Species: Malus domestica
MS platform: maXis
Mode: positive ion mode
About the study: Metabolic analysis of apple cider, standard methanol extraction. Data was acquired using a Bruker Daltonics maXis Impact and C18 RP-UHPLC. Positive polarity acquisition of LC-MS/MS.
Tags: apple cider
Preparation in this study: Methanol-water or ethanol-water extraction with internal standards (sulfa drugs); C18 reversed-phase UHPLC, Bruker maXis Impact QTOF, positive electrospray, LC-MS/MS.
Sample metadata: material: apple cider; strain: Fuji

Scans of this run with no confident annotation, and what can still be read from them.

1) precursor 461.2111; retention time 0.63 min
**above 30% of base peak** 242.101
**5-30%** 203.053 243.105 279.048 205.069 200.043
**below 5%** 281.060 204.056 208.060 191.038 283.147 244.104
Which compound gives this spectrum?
Ion formula C18H34N2NaO10+; adduct and structure open. This scan alone may not settle the call. Confidence 0.92.
Fragment ions: 279.048 = C8H11N2O9+; 242.101 = C9H17NNaO5+; 205.069 = C6H14NaO6+

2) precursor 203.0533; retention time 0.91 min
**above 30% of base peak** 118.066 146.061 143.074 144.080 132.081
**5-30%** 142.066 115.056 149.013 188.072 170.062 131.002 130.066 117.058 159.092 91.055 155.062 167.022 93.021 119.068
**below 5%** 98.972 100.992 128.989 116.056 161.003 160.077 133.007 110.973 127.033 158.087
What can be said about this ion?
Low-mass fragments fit 142.066 C10H8N+, 130.066 C9H8N+, 115.056 C9H7+, 91.055 C7H7+. Possible markers: 130.066 (indole methylene).

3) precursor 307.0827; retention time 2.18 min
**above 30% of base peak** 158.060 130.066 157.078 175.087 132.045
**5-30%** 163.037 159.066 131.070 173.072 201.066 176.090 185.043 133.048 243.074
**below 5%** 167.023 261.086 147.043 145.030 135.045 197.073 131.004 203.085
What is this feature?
Tentative composition C15H15O7+. This scan alone may not settle the call. Much of the strong signal is not assigned to this ion.

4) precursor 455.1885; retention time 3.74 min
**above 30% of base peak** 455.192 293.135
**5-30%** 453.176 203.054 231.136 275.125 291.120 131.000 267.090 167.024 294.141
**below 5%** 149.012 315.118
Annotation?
Ion formula C20H32NaO10+; adduct and structure open. This scan alone may not settle the call.

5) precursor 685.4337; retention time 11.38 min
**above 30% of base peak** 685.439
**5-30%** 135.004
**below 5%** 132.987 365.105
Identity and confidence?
Tentative composition C42H63NaO4P+. This ion alone may not settle the call.
